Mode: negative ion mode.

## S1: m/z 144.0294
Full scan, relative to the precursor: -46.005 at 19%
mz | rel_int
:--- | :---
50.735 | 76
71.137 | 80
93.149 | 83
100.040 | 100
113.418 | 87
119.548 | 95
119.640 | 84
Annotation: Composition C5H6NO4-; not identified further. A better scan would help confirm this. Much of the strong signal is not assigned to this ion. Elutes at 1.0 min. Collision energy 57.

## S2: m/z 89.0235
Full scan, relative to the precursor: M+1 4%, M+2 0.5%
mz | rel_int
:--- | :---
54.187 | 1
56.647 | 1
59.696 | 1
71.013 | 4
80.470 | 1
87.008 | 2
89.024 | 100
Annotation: Composition C3H5O3-; not identified further. A better scan would help confirm this. Elutes at 1.0 min. Collision energy 57.

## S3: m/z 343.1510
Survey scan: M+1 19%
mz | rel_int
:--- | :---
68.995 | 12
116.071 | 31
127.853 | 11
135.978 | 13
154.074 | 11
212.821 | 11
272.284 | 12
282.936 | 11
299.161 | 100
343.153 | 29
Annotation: Ion formula probably C15H23N2O7-. (p = 0.71). Elutes at 1.1 min. Collision energy 57.
Peaks: 116.071 C5H10NO2- | 299.161 C14H23N2O5- loss of CO2 | 343.153 precursor

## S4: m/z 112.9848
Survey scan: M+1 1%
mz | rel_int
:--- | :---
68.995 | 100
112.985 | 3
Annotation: [M-H]- of C2HF3O2, probably Trifluoroacetic acid, O=C(O)C(F)(F)F. Likely class: Carboxylic acids and derivatives. A better scan would help confirm this. (p = 0.76). Elutes at 1.1 min. Collision energy 57.
Chance of each structure for C2HF3O2 [M-H]-: Trifluoroacetic acid, O=C(O)C(F)(F)F, p=0.76 | not listed, p=0.24
Peaks: 68.995 CF3- loss of CO2 | 112.985 precursor

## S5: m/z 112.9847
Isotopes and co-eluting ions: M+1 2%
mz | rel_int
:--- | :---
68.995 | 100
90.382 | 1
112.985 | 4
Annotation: [M-H]- of C2HF3O2, probably Trifluoroacetic acid, O=C(O)C(F)(F)F. A better scan would help confirm this. (p = 0.77). Elutes at 1.0 min. Collision energy 57.
Chance of each structure for C2HF3O2 [M-H]-: Trifluoroacetic acid, O=C(O)C(F)(F)F, p=0.77 | not listed, p=0.23
Peaks: 68.995 CF3- loss of CO2 | 112.985 precursor

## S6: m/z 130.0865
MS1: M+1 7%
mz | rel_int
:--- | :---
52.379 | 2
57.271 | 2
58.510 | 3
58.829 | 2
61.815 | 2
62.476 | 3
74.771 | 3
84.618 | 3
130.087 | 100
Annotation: Ion formula probably C6H12NO2-. A better scan would help confirm this. Elutes at 1.0 min. Collision energy 57.

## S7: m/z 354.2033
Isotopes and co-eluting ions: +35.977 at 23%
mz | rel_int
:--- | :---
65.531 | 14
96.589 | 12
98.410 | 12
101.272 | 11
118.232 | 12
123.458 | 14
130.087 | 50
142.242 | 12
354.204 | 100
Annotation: Ion formula probably C17H28N3O5-. A better scan would help confirm this. Elutes at 1.0 min. Collision energy 57.

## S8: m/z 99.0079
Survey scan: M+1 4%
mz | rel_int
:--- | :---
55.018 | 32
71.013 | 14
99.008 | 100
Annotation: Ion C4H3O3-, likely [M-H]- of C4H4O3; structure open. A better scan would help confirm this. (p = 0.81). Elutes at 1.1 min. Collision energy 57.
Chance of each structure for C4H4O3 [M-H]-: Succinic anhydride, O=C1CCC(=O)O1, p=0.30 | 3-acetyloxiran-2-one, CC(=O)C1OC1=O, p=0.03 | not listed, p=0.67
Peaks: 55.018 C3H3O- loss of CO2 | 71.013 C3H3O2- loss of CO | 99.008 precursor

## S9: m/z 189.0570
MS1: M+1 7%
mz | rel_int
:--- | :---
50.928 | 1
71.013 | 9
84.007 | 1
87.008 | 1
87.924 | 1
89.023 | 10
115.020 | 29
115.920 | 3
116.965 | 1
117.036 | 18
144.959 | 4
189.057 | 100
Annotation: Tentative formulas, best first: C8H13O3S-, score 0.62. If right, neutral C8H14O3S, [M-H]-. If C8H13O3S-: main product ions: 117.036 C5H9OS-, 115.020 C5H7OS-, 89.023 C3H5O3-, 71.013 C3H3O2-. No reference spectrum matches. Elutes at 1.0 min. Collision energy 57.

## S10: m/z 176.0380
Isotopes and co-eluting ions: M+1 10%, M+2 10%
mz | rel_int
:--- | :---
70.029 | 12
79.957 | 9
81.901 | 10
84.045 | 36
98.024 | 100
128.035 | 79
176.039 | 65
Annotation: [M-H]- of C6H11NO3S, probably N-formyl-l-methionine, CSCCC(NC=O)C(=O)O. (p = 0.74). Elutes at 1.0 min. Collision energy 57.
Chance of each structure for C6H11NO3S [M-H]-: N-formyl-l-methionine, CSCCC(NC=O)C(=O)O, p=0.74 | not listed, p=0.26
Peaks: 70.029 C3H4NO- | 84.045 C4H6NO- loss of C2H4O2S | 98.024 C4H4NO2- loss of C2H6OS | 128.035 C5H6NO3- loss of CH4S | 176.039 precursor

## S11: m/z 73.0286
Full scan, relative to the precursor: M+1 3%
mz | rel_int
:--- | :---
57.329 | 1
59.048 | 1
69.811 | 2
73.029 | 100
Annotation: Composition C3H5O2-; not identified further. May be an in-source fragment. Elutes at 1.1 min. Collision energy 57.

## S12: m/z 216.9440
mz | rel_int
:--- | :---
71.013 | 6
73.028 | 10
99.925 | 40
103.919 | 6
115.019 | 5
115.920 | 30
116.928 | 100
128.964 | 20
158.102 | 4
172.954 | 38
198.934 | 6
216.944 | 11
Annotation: Reads as inorganic or metal-containing ion. (p = 0.80). Elutes at 1.0 min. Collision energy 57.

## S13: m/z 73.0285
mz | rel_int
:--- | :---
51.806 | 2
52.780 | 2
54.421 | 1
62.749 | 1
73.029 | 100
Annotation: Ion formula probably C3H5O2-. May be an in-source fragment. Elutes at 1.0 min. Collision energy 57.

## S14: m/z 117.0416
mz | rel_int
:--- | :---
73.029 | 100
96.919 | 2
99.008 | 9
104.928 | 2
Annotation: Ion formula probably C2H5N4O2-. A better scan would help confirm this. (p = 0.75) The spectrum may be mixed. Elutes at 1.1 min. Collision energy 57.
Chance of each structure for C2H6N4O2 [M-H]-: Biurea, NC(=O)NNC(N)=O, p=0.18 | not listed, p=0.82

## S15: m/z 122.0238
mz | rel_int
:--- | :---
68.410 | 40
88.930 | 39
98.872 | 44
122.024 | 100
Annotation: Ion formula probably C6H4NO2-. A better scan would help confirm this. Much of the strong signal is not assigned to this ion. Elutes at 1.0 min. Collision energy 57.

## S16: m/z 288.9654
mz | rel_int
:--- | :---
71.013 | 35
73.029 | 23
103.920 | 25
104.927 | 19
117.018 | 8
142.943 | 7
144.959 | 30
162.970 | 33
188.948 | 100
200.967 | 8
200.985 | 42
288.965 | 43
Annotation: Reads as inorganic or metal-containing ion. (p = 0.80). Elutes at 1.0 min. Collision energy 57.

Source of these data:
Acquired on: Thermo Q Exactive HF hybrid Orbitrap
Preparation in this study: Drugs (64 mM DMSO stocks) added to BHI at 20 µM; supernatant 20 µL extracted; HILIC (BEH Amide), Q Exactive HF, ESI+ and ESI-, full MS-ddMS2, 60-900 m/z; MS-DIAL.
Run type: medium control
Treatment: Atropine
Material: bacterial growth medium
Dose: 20 µM
Medium: Brain Heart Infusion
Dataset: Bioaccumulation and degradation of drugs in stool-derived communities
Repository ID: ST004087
